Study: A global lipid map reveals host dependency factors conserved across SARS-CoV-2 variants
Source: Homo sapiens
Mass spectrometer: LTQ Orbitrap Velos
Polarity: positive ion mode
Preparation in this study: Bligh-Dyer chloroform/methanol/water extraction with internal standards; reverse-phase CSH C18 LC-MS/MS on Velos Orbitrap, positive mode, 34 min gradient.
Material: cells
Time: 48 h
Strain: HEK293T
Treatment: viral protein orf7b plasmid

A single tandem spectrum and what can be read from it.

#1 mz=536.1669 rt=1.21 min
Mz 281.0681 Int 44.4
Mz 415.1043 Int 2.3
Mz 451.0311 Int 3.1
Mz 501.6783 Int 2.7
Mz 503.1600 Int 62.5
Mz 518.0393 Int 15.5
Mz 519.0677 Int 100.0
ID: Reads as siloxane background ion. This scan alone may not settle the call. (p = 0.93)
